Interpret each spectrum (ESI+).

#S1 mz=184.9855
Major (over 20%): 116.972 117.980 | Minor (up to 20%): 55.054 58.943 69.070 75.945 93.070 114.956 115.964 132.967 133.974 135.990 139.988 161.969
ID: Likely inorganic or metal-containing ion. tR 355 s.

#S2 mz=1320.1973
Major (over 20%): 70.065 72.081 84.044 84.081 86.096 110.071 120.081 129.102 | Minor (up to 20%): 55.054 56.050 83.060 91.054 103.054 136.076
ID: Fragments with one fitting formula: 136.076 C8H10NO+, 129.102 C6H13N2O+, 120.081 C8H10N+, 110.071 C5H8N3+, 103.054 C8H7+, 91.054 C7H7+, 86.096 C5H12N+, 84.081 C5H10N+, 84.044 C4H6NO+, 83.060 C4H7N2+, 72.081 C4H10N+, 70.065 C4H8N+, 56.050 C3H6N+, 55.054 C4H7+. Often a marker: 136.076 (tyrosine immonium), 120.081 (phenylalanine immonium), 110.071 (histidine immonium); isomers are possible. tR 356 s.

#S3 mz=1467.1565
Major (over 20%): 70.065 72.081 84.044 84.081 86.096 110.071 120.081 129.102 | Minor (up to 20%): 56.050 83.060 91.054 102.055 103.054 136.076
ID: Fragments with one fitting formula: 136.076 C8H10NO+, 129.102 C6H13N2O+, 120.081 C8H10N+, 110.071 C5H8N3+, 103.054 C8H7+, 102.055 C4H8NO2+, 91.054 C7H7+, 86.096 C5H12N+, 84.081 C5H10N+, 84.044 C4H6NO+, 83.060 C4H7N2+, 72.081 C4H10N+, 70.065 C4H8N+, 56.050 C3H6N+. Often a marker: 136.076 (tyrosine immonium), 120.081 (phenylalanine immonium), 110.071 (histidine immonium); isomers are possible. tR 357 s.

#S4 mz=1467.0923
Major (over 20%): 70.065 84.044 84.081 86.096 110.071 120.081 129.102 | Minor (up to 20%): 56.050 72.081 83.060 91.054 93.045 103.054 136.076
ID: Fragments with one fitting formula: 136.076 C8H10NO+, 129.102 C6H13N2O+, 120.081 C8H10N+, 110.071 C5H8N3+, 103.054 C8H7+, 93.045 C5H5N2+, 91.054 C7H7+, 86.096 C5H12N+, 84.081 C5H10N+, 84.044 C4H6NO+, 83.060 C4H7N2+, 72.081 C4H10N+, 70.065 C4H8N+, 56.050 C3H6N+. Often a marker: 136.076 (tyrosine immonium), 120.081 (phenylalanine immonium), 110.071 (histidine immonium); isomers are possible. tR 357 s.

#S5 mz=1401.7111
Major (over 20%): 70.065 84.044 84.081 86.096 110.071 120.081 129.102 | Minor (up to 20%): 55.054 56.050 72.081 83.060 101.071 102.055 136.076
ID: Fragments with one fitting formula: 136.076 C8H10NO+, 129.102 C6H13N2O+, 120.081 C8H10N+, 110.071 C5H8N3+, 102.055 C4H8NO2+, 101.071 C4H9N2O+, 86.096 C5H12N+, 84.081 C5H10N+, 84.044 C4H6NO+, 83.060 C4H7N2+, 72.081 C4H10N+, 70.065 C4H8N+, 56.050 C3H6N+, 55.054 C4H7+. Often a marker: 120.081 (phenylalanine immonium), 110.071 (histidine immonium), 86.096 (leucine or isoleucine immonium); isomers are possible. tR 357 s.

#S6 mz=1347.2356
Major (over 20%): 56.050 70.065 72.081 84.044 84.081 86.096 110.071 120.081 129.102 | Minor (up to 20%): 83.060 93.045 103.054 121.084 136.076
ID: Fragments with one fitting formula: 136.076 C8H10NO+, 129.102 C6H13N2O+, 120.081 C8H10N+, 110.071 C5H8N3+, 103.054 C8H7+, 93.045 C5H5N2+, 86.096 C5H12N+, 84.081 C5H10N+, 84.044 C4H6NO+, 83.060 C4H7N2+, 72.081 C4H10N+, 70.065 C4H8N+, 56.050 C3H6N+. Often a marker: 136.076 (tyrosine immonium), 120.081 (phenylalanine immonium), 110.071 (histidine immonium); isomers are possible. tR 357 s.

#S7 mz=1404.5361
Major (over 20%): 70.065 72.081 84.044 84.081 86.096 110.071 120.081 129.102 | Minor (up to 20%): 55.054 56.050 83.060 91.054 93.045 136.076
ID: Fragments with one fitting formula: 136.076 C8H10NO+, 129.102 C6H13N2O+, 120.081 C8H10N+, 110.071 C5H8N3+, 93.045 C5H5N2+, 91.054 C7H7+, 86.096 C5H12N+, 84.081 C5H10N+, 84.044 C4H6NO+, 83.060 C4H7N2+, 72.081 C4H10N+, 70.065 C4H8N+, 56.050 C3H6N+, 55.054 C4H7+. Often a marker: 136.076 (tyrosine immonium), 120.081 (phenylalanine immonium), 110.071 (histidine immonium); isomers are possible. tR 357 s.

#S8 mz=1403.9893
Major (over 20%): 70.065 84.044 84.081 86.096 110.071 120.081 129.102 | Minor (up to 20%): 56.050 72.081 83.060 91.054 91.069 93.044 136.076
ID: Fragments with one fitting formula: 136.076 C8H10NO+, 129.102 C6H13N2O+, 120.081 C8H10N+, 110.071 C5H8N3+, 93.044 C5H5N2+, 91.054 C7H7+, 86.096 C5H12N+, 84.081 C5H10N+, 84.044 C4H6NO+, 83.060 C4H7N2+, 72.081 C4H10N+, 70.065 C4H8N+, 56.050 C3H6N+. Often a marker: 120.081 (phenylalanine immonium), 110.071 (histidine immonium), 86.096 (leucine or isoleucine immonium); isomers are possible. tR 357 s.

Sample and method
Organism or sample type: Mus musculus
Mass spectrometer: Q Exactive
Sample: genotype: Baat knockout; extract: 70% methanol; material: blood serum
Title: BAAT knockout mouse metabolome
